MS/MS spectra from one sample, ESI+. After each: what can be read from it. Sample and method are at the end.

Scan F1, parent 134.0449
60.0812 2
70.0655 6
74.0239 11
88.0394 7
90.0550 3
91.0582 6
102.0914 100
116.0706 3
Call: Composition C4H8NO4+; not identified further. Much of the strong signal is not assigned to this ion. RT 14 s.

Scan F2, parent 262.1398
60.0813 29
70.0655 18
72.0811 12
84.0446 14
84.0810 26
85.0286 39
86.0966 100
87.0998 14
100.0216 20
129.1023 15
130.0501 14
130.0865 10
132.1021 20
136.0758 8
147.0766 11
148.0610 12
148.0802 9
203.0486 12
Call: Tentatively Alpha-Aspartyl-lysine, NCCCCC(NC(=O)C(N)CC(=O)O)C(=O)O or a related isomer (C10H19N3O5, [M+H]+). Confidence 0.59. RT 21 s.
Chance of each structure for C10H19N3O5 [M+H]+: Alpha-Aspartyl-lysine, NCCCCC(NC(=O)C(N)CC(=O)O)C(=O)O 0.33 | H-Lys-Asp-OH, NCCCCC(N)C(=O)NC(CC(=O)O)C(=O)O 0.05 | not listed 0.62
Fragment ions: 60.0813 C3H10N+ | 70.0655 C4H8N+ | 72.0811 C4H10N+ | 84.0446 C4H6NO+ | 84.0810 C5H10N+ | 85.0286 C4H5O2+ | 86.0966 C5H12N+ | 129.1023 C6H13N2O+ | 130.0501 C5H8NO3+ | 130.0865 C6H12NO2+ | 132.1021 C6H14NO2+ | 136.0758 C8H10NO+ | 147.0766 C5H11N2O3+ | 148.0610 C5H10NO4+

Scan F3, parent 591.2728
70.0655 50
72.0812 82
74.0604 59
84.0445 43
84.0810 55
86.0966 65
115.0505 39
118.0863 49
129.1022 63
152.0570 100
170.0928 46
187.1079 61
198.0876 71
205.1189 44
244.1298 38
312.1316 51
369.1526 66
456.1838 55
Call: Best ion formula, uncertain: C24H44N2NaO13+. This ion alone may not settle the call. Confidence 0.64. RT 26 s.
Fragment ions: 70.0655 C4H8N+ | 72.0812 C4H10N+ | 74.0604 C3H8NO+ | 84.0445 C4H6NO+ | 84.0810 C5H10N+ | 86.0966 C5H12N+ | 115.0505 C4H7N2O2+ | 118.0863 C5H12NO2+ | 129.1022 C6H13N2O+ | 187.1079 C8H15N2O3+ | 205.1189 C8H17N2O4+ | 312.1316 C14H20N2O6+• | 456.1838 C19H31NNaO10+

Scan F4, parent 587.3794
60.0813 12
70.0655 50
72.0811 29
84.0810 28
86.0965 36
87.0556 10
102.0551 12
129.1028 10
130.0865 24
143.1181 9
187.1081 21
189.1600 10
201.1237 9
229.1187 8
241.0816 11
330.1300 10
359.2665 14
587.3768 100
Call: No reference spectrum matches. Formula: undetermined. Low-mass fragments fit 143.1181 C7H15N2O+, 130.0865 C6H12NO2+, 129.1028 C6H13N2O+, 102.0551 C4H8NO2+, 87.0556 C3H7N2O+, 86.0965 C5H12N+, 84.0810 C5H10N+, 72.0811 C4H10N+, 70.0655 C4H8N+, 60.0813 C3H10N+. Commonly read as 86.0965 (leucine or isoleucine immonium), 84.0810 (lysine or pipecolate immonium), 70.0655 (proline immonium), though other structures fit. RT 44 s.

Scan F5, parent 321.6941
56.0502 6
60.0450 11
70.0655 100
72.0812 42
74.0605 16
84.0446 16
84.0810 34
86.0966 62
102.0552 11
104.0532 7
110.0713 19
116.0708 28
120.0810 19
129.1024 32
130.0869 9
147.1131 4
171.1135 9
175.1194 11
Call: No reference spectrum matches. Formula: undetermined. Low-mass fragments fit 120.0810 C8H10N+, 116.0708 C5H10NO2+, 110.0713 C5H8N3+, 102.0552 C4H8NO2+, 86.0966 C5H12N+, 84.0810 C5H10N+, 84.0446 C4H6NO+, 74.0605 C3H8NO+, 72.0812 C4H10N+, 70.0655 C4H8N+, 60.0450 C2H6NO+, 56.0502 C3H6N+. Commonly read as 120.0810 (phenylalanine immonium), 110.0713 (histidine immonium), 86.0966 (leucine or isoleucine immonium), though other structures fit. RT 52 s.

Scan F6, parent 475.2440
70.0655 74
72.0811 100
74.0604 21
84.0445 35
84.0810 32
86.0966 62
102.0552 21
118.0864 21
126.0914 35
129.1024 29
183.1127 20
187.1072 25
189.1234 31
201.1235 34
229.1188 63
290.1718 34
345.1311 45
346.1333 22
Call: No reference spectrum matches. Candidate ion formulas, none certain: C25H35N2O7+ (90% of fragment height). Low-mass fragments fit 129.1024 C6H13N2O+, 126.0914 C7H12NO+, 118.0864 C5H12NO2+, 102.0552 C4H8NO2+, 86.0966 C5H12N+, 84.0810 C5H10N+, 84.0445 C4H6NO+, 74.0604 C3H8NO+, 72.0811 C4H10N+, 70.0655 C4H8N+. Commonly read as 86.0966 (leucine or isoleucine immonium), 84.0810 (lysine or pipecolate immonium), 84.0445 (glutamate or glutamine fragment), though other structures fit. RT 59 s.

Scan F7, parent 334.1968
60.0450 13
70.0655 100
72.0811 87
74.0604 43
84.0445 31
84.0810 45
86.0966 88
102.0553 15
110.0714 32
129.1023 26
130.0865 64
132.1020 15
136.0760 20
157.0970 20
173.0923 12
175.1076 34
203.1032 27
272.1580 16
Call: Tentatively Thr-Thr-Leu, CC(C)CC(NC(=O)C(NC(=O)C(N)C(C)O)C(C)O)C(=O)O or a related isomer (C14H27N3O6, [M+H]+). Confidence 0.51. RT 64 s.
Chance of each structure for C14H27N3O6 [M+H]+: Thr-Thr-Leu, CC(C)CC(NC(=O)C(NC(=O)C(N)C(C)O)C(C)O)C(=O)O 0.15 | Thr-Thr-Ile, CCC(C)C(NC(=O)C(NC(=O)C(N)C(C)O)C(C)O)C(=O)O 0.11 | not listed 0.74
Fragment ions: 60.0450 C2H6NO+ | 70.0655 C4H8N+ | 72.0811 C4H10N+ | 74.0604 C3H8NO+ | 84.0445 C4H6NO+ | 84.0810 C5H10N+ | 86.0966 C5H12N+ | 102.0553 C4H8NO2+ | 110.0714 C5H8N3+ | 129.1023 C6H13N2O+ | 130.0865 C6H12NO2+ | 132.1020 C6H14NO2+ | 136.0760 C8H10NO+ | 157.0970 C7H13N2O2+ | 173.0923 C7H13N2O3+ | 175.1076 C7H15N2O3+ | 203.1032 C8H15N2O4+

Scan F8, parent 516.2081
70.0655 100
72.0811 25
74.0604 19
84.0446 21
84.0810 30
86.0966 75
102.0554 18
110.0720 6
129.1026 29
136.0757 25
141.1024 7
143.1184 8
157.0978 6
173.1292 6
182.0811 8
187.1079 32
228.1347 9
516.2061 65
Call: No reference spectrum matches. Formula: undetermined. Low-mass fragments fit 143.1184 C7H15N2O+, 141.1024 C7H13N2O+, 129.1026 C6H13N2O+, 102.0554 C4H8NO2+, 86.0966 C5H12N+, 84.0810 C5H10N+, 84.0446 C4H6NO+, 74.0604 C3H8NO+, 72.0811 C4H10N+, 70.0655 C4H8N+. Commonly read as 86.0966 (leucine or isoleucine immonium), 84.0810 (lysine or pipecolate immonium), 84.0446 (glutamate or glutamine fragment), though other structures fit. RT 82 s.

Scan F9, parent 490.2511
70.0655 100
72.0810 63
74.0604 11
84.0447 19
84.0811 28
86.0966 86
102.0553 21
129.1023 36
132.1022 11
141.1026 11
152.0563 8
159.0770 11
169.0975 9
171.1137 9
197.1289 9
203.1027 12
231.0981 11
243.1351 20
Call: Best ion formula, uncertain: C20H36N5O9+. Confidence 0.53. RT 90 s.
Fragment ions: 70.0655 C4H8N+ | 72.0810 C4H10N+ | 74.0604 C3H8NO+ | 84.0447 C4H6NO+ | 84.0811 C5H10N+ | 86.0966 C5H12N+ | 102.0553 C4H8NO2+ | 129.1023 C6H13N2O+ | 132.1022 C6H14NO2+ | 141.1026 C7H13N2O+ | 159.0770 C6H11N2O3+ | 169.0975 C8H13N2O2+ | 171.1137 C8H15N2O2+ | 197.1289 C10H17N2O2+ | 203.1027 C8H15N2O4+ | 231.0981 C9H15N2O5+ | 243.1351 C11H19N2O4+

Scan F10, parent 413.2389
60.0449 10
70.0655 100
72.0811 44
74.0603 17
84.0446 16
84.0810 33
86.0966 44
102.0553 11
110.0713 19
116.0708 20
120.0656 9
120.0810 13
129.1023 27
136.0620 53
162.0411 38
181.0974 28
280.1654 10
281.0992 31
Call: Best ion formula, uncertain: C19H33N4O6+. Confidence 0.70. RT 120 s.
Chance of each structure for C19H32N4O6 [M+H]+: CC(C)C(NC(=O)C(NC(=O)C1CCCN1)C(C)O)C(=O)N1CCCC1C(=O)O (in silico) 0.13 | not listed 0.87
Fragment ions: 60.0449 C2H6NO+ | 70.0655 C4H8N+ | 72.0811 C4H10N+ | 74.0603 C3H8NO+ | 84.0446 C4H6NO+ | 84.0810 C5H10N+ | 86.0966 C5H12N+ | 102.0553 C4H8NO2+ | 110.0713 C5H8N3+ | 116.0708 C5H10NO2+ | 120.0656 C4H10NO3+ | 120.0810 C8H10N+ | 129.1023 C6H13N2O+ | 181.0974 C9H13N2O2+ | 280.1654 C14H22N3O3+

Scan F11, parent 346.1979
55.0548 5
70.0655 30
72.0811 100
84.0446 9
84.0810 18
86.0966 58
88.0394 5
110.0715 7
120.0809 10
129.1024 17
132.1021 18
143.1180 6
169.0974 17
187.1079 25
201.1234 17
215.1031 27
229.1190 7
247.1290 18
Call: Best ion formula, uncertain: C15H28N3O6+. Confidence 0.69. RT 138 s.
Fragment ions: 55.0548 C4H7+ | 70.0655 C4H8N+ | 72.0811 C4H10N+ | 84.0446 C4H6NO+ | 84.0810 C5H10N+ | 86.0966 C5H12N+ | 88.0394 C3H6NO2+ | 110.0715 C5H8N3+ | 120.0809 C8H10N+ | 129.1024 C6H13N2O+ | 132.1021 C6H14NO2+ | 143.1180 C7H15N2O+ | 169.0974 C8H13N2O2+ | 187.1079 C8H15N2O3+ | 201.1234 C9H17N2O3+ | 215.1031 C9H15N2O4+ | 229.1190 C10H17N2O4+ | 247.1290 C10H19N2O5+ (C5H9NO lost)

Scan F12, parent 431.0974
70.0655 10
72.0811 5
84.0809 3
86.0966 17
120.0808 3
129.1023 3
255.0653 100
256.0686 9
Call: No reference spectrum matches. Candidate ion formulas, none certain: C15H20N4O9P+ (100% of fragment height). Neutral losses: C6H8O6 to 255.0653. Low-mass fragments fit 86.0966 C5H12N+, 72.0811 C4H10N+, 70.0655 C4H8N+. Commonly read as 86.0966 (leucine or isoleucine immonium), though other structures fit. RT 161 s.

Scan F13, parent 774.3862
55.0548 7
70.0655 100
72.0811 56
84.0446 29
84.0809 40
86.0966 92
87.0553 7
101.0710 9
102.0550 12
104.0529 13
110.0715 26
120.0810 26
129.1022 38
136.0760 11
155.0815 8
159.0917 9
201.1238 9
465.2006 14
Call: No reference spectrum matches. Formula: undetermined. Low-mass fragments fit 159.0917 C10H11N2+, 136.0760 C8H10NO+, 120.0810 C8H10N+, 110.0715 C5H8N3+, 102.0550 C4H8NO2+, 101.0710 C4H9N2O+, 87.0553 C3H7N2O+, 86.0966 C5H12N+, 84.0809 C5H10N+, 84.0446 C4H6NO+, 72.0811 C4H10N+, 70.0655 C4H8N+, 55.0548 C4H7+. Commonly read as 120.0810 (phenylalanine immonium), 110.0715 (histidine immonium), 86.0966 (leucine or isoleucine immonium), though other structures fit. RT 216 s.

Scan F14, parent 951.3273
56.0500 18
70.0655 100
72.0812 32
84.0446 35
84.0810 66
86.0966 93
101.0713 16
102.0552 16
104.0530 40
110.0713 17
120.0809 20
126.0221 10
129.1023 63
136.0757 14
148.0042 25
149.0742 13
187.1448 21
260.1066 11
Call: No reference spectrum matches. Formula: undetermined. Low-mass fragments fit 129.1023 C6H13N2O+, 120.0809 C8H10N+, 110.0713 C5H8N3+, 102.0552 C4H8NO2+, 101.0713 C4H9N2O+, 86.0966 C5H12N+, 84.0810 C5H10N+, 84.0446 C4H6NO+, 72.0812 C4H10N+, 70.0655 C4H8N+, 56.0500 C3H6N+. Commonly read as 120.0809 (phenylalanine immonium), 110.0713 (histidine immonium), 86.0966 (leucine or isoleucine immonium), though other structures fit. RT 222 s.

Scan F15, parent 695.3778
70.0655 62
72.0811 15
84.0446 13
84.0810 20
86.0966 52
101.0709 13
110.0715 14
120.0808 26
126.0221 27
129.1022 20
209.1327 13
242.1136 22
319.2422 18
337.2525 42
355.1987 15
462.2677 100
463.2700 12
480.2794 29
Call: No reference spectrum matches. Formula: undetermined. Low-mass fragments fit 120.0808 C8H10N+, 110.0715 C5H8N3+, 101.0709 C4H9N2O+, 86.0966 C5H12N+, 84.0810 C5H10N+, 84.0446 C4H6NO+, 72.0811 C4H10N+, 70.0655 C4H8N+. Commonly read as 120.0808 (phenylalanine immonium), 86.0966 (leucine or isoleucine immonium), 84.0810 (lysine or pipecolate immonium), though other structures fit. RT 234 s.

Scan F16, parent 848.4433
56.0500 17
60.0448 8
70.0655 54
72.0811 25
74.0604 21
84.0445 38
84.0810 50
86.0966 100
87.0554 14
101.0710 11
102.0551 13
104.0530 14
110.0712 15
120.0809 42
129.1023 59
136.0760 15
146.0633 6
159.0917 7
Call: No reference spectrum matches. Formula: undetermined. Low-mass fragments fit 159.0917 C10H11N2+, 136.0760 C8H10NO+, 129.1023 C6H13N2O+, 120.0809 C8H10N+, 110.0712 C5H8N3+, 102.0551 C4H8NO2+, 101.0710 C4H9N2O+, 87.0554 C3H7N2O+, 86.0966 C5H12N+, 84.0810 C5H10N+, 84.0445 C4H6NO+, 74.0604 C3H8NO+, 72.0811 C4H10N+, 70.0655 C4H8N+, 60.0448 C2H6NO+, 56.0500 C3H6N+. Commonly read as 120.0809 (phenylalanine immonium), 86.0966 (leucine or isoleucine immonium), 84.0810 (lysine or pipecolate immonium), though other structures fit. RT 242 s.

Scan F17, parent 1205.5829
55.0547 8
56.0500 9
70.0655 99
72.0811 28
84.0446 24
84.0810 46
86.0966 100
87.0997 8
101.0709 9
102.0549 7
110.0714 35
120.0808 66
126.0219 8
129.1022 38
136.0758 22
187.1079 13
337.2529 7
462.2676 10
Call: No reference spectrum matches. Formula: undetermined. Low-mass fragments fit 136.0758 C8H10NO+, 120.0808 C8H10N+, 110.0714 C5H8N3+, 102.0549 C4H8NO2+, 101.0709 C4H9N2O+, 86.0966 C5H12N+, 84.0810 C5H10N+, 84.0446 C4H6NO+, 72.0811 C4H10N+, 70.0655 C4H8N+, 56.0500 C3H6N+, 55.0547 C4H7+. Commonly read as 136.0758 (tyrosine immonium), 120.0808 (phenylalanine immonium), 110.0714 (histidine immonium), though other structures fit. RT 254 s.

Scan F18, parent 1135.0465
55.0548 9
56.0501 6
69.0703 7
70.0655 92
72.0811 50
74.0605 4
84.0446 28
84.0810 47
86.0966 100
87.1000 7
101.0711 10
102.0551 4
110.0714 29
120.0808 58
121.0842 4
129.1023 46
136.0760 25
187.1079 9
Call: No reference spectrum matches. Formula: undetermined. Low-mass fragments fit 136.0760 C8H10NO+, 120.0808 C8H10N+, 110.0714 C5H8N3+, 101.0711 C4H9N2O+, 86.0966 C5H12N+, 84.0810 C5H10N+, 84.0446 C4H6NO+, 72.0811 C4H10N+, 70.0655 C4H8N+, 69.0703 C5H9+, 56.0501 C3H6N+, 55.0548 C4H7+. Commonly read as 136.0760 (tyrosine immonium), 120.0808 (phenylalanine immonium), 110.0714 (histidine immonium), though other structures fit. RT 256 s.

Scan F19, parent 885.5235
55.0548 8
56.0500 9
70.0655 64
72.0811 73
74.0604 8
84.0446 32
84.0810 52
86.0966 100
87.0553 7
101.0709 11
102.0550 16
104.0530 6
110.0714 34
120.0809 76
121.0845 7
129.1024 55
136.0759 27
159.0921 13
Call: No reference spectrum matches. Formula: undetermined. Low-mass fragments fit 159.0921 C10H11N2+, 136.0759 C8H10NO+, 129.1024 C6H13N2O+, 120.0809 C8H10N+, 110.0714 C5H8N3+, 102.0550 C4H8NO2+, 101.0709 C4H9N2O+, 87.0553 C3H7N2O+, 86.0966 C5H12N+, 84.0810 C5H10N+, 84.0446 C4H6NO+, 74.0604 C3H8NO+, 72.0811 C4H10N+, 70.0655 C4H8N+, 56.0500 C3H6N+, 55.0548 C4H7+. Commonly read as 136.0759 (tyrosine immonium), 120.0809 (phenylalanine immonium), 110.0714 (histidine immonium), though other structures fit. RT 262 s.

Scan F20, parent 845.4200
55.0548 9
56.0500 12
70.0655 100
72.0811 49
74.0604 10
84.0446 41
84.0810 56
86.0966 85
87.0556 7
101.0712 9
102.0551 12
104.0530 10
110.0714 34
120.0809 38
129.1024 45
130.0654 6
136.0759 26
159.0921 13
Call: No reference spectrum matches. Formula: undetermined. Low-mass fragments fit 159.0921 C10H11N2+, 136.0759 C8H10NO+, 130.0654 C9H8N+, 129.1024 C6H13N2O+, 120.0809 C8H10N+, 110.0714 C5H8N3+, 102.0551 C4H8NO2+, 101.0712 C4H9N2O+, 87.0556 C3H7N2O+, 86.0966 C5H12N+, 84.0810 C5H10N+, 84.0446 C4H6NO+, 74.0604 C3H8NO+, 72.0811 C4H10N+, 70.0655 C4H8N+, 56.0500 C3H6N+, 55.0548 C4H7+. Commonly read as 136.0759 (tyrosine immonium), 120.0809 (phenylalanine immonium), 110.0714 (histidine immonium), though other structures fit. RT 267 s.

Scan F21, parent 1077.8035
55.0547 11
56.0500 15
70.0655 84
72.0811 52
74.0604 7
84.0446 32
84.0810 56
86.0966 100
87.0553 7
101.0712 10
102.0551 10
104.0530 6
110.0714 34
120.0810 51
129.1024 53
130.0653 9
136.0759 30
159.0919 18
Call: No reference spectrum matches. Formula: undetermined. Low-mass fragments fit 159.0919 C10H11N2+, 136.0759 C8H10NO+, 130.0653 C9H8N+, 129.1024 C6H13N2O+, 120.0810 C8H10N+, 110.0714 C5H8N3+, 102.0551 C4H8NO2+, 101.0712 C4H9N2O+, 87.0553 C3H7N2O+, 86.0966 C5H12N+, 84.0810 C5H10N+, 84.0446 C4H6NO+, 74.0604 C3H8NO+, 72.0811 C4H10N+, 70.0655 C4H8N+, 56.0500 C3H6N+, 55.0547 C4H7+. Commonly read as 159.0919 (tryptophan immonium), 136.0759 (tyrosine immonium), 120.0810 (phenylalanine immonium), though other structures fit. RT 267 s.

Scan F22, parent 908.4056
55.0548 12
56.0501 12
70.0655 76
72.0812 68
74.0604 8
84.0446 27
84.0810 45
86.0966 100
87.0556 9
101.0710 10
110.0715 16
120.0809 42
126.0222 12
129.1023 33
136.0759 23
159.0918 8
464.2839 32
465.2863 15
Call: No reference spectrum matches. Formula: undetermined. Low-mass fragments fit 159.0918 C10H11N2+, 136.0759 C8H10NO+, 129.1023 C6H13N2O+, 120.0809 C8H10N+, 110.0715 C5H8N3+, 101.0710 C4H9N2O+, 87.0556 C3H7N2O+, 86.0966 C5H12N+, 84.0810 C5H10N+, 84.0446 C4H6NO+, 74.0604 C3H8NO+, 72.0812 C4H10N+, 70.0655 C4H8N+, 56.0501 C3H6N+, 55.0548 C4H7+. Commonly read as 136.0759 (tyrosine immonium), 120.0809 (phenylalanine immonium), 110.0715 (histidine immonium), though other structures fit. RT 279 s.

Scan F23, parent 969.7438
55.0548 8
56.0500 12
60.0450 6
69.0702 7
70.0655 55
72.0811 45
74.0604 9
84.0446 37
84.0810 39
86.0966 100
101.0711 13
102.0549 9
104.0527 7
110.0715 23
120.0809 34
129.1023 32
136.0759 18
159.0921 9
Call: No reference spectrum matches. Formula: undetermined. Low-mass fragments fit 159.0921 C10H11N2+, 136.0759 C8H10NO+, 129.1023 C6H13N2O+, 120.0809 C8H10N+, 110.0715 C5H8N3+, 102.0549 C4H8NO2+, 101.0711 C4H9N2O+, 86.0966 C5H12N+, 84.0810 C5H10N+, 84.0446 C4H6NO+, 74.0604 C3H8NO+, 72.0811 C4H10N+, 70.0655 C4H8N+, 69.0702 C5H9+, 60.0450 C2H6NO+, 56.0500 C3H6N+, 55.0548 C4H7+. Commonly read as 136.0759 (tyrosine immonium), 120.0809 (phenylalanine immonium), 110.0715 (histidine immonium), though other structures fit. RT 289 s.

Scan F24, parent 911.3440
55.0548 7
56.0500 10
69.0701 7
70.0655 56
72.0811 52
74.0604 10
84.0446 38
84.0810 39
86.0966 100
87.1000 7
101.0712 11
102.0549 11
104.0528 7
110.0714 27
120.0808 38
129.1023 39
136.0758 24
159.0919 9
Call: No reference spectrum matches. Formula: undetermined. Low-mass fragments fit 159.0919 C10H11N2+, 136.0758 C8H10NO+, 129.1023 C6H13N2O+, 120.0808 C8H10N+, 110.0714 C5H8N3+, 102.0549 C4H8NO2+, 101.0712 C4H9N2O+, 86.0966 C5H12N+, 84.0810 C5H10N+, 84.0446 C4H6NO+, 74.0604 C3H8NO+, 72.0811 C4H10N+, 70.0655 C4H8N+, 69.0701 C5H9+, 56.0500 C3H6N+, 55.0548 C4H7+. Commonly read as 136.0758 (tyrosine immonium), 120.0808 (phenylalanine immonium), 110.0714 (histidine immonium), though other structures fit. RT 289 s.

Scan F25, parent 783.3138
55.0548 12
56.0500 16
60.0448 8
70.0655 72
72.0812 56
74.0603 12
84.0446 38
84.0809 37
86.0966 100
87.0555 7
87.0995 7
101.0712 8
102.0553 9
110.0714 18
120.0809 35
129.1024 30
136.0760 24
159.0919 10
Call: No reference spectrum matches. Formula: undetermined. Low-mass fragments fit 159.0919 C10H11N2+, 136.0760 C8H10NO+, 129.1024 C6H13N2O+, 120.0809 C8H10N+, 110.0714 C5H8N3+, 102.0553 C4H8NO2+, 101.0712 C4H9N2O+, 87.0555 C3H7N2O+, 86.0966 C5H12N+, 84.0809 C5H10N+, 84.0446 C4H6NO+, 74.0603 C3H8NO+, 72.0812 C4H10N+, 70.0655 C4H8N+, 60.0448 C2H6NO+, 56.0500 C3H6N+, 55.0548 C4H7+. Commonly read as 136.0760 (tyrosine immonium), 120.0809 (phenylalanine immonium), 110.0714 (histidine immonium), though other structures fit. RT 291 s.
